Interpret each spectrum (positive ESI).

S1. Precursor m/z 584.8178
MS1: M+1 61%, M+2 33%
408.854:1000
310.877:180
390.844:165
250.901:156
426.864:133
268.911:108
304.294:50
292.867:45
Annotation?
Reads as inorganic or metal-containing ion. RT = 652 s Energy setting: 40.

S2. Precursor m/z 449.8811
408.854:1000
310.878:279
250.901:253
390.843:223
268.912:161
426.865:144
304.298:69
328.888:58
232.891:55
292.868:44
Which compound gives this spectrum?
Reads as inorganic or metal-containing ion. RT = 652 s Energy setting: 40.

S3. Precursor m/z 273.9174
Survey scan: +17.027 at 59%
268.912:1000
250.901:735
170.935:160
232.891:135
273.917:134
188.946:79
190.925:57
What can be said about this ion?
Reads as inorganic or metal-containing ion. RT = 652 s Energy setting: 40.

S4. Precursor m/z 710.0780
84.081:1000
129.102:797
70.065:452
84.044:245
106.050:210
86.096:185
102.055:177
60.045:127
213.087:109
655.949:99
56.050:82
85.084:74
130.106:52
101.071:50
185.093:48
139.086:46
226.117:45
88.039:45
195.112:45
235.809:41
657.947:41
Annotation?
Low-mass fragments fit 129.102 C6H13N2O+, 106.050 C3H8NO3+, 84.081 C5H10N+, 84.044 C4H6NO+, 70.065 C4H8N+. Possible markers: 84.081 (lysine or pipecolate immonium), 84.044 (glutamate or glutamine fragment), 70.065 (proline immonium). RT = 653 s Energy setting: 40.

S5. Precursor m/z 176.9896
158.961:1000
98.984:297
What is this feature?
Reads as inorganic or metal-containing ion. The spectrum may be mixed. RT = 653 s Energy setting: 40.

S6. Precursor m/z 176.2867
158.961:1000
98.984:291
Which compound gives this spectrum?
Reads as inorganic or metal-containing ion. The spectrum may be mixed. RT = 654 s Energy setting: 40.

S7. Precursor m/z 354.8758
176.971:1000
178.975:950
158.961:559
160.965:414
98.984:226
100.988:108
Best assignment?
Reads as inorganic or metal-containing ion. The spectrum may be mixed. RT = 654 s Energy setting: 40.

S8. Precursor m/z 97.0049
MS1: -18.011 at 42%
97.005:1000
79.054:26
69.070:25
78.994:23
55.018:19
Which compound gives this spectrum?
Losses from the precursor: H2O to 78.994. Composition CH6O3P+; not identified further. RT = 654 s Energy setting: 40.

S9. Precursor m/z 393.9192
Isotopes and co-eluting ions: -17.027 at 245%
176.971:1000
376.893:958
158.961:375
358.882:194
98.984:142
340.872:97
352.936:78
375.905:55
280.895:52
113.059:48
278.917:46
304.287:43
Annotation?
Reads as inorganic or metal-containing ion. RT = 654 s Energy setting: 40.

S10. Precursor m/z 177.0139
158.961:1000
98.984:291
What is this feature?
Reads as inorganic or metal-containing ion. The spectrum may be mixed. RT = 654 s Energy setting: 40.

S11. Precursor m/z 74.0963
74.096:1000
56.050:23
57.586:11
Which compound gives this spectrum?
Composition C4H12N+; not identified further. A better scan would help confirm this. RT = 655 s Energy setting: 40.

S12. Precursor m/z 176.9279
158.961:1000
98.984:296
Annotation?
Reads as inorganic or metal-containing ion. The spectrum may be mixed. RT = 655 s Energy setting: 40.

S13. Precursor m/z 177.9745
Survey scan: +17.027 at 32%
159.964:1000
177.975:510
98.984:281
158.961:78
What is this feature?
Losses from the precursor: H2O to 159.964. Composition CH7O6P2+; not identified further. The selected precursor is its M+1 isotope peak. RT = 656 s Energy setting: 40.

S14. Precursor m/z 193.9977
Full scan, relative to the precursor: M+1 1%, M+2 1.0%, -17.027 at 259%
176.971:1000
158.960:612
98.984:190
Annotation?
Losses from the precursor: NH3 to 176.971, H2O + NH3 to 158.960. Fragments: 176.971 CH7O6P2+, 158.960 CH5O5P2+. Likely Medronic acid, O=P(O)(O)CP(=O)(O)O (CH6O6P2, [M+NH4]+). Likely class: Organic phosphonic acids and derivatives. RT = 657 s Energy setting: 40.
Possible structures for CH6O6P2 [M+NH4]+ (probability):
- Medronic acid, O=P(O)(O)CP(=O)(O)O: 80%
- none of these: 20%

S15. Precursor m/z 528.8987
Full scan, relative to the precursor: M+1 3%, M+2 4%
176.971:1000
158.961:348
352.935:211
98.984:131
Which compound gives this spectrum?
Reads as inorganic or metal-containing ion. RT = 657 s Energy setting: 40.

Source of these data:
Instrument: Thermo Q Exactive HF-X Orbitrap
Method: data-dependent MS/MS, positive mode
Run type: pooled QC
This injection: material: Brain; chromatography: HILIC; SeQuant ZIC- pHILIC (150 x 2.1mm,5um)
Project: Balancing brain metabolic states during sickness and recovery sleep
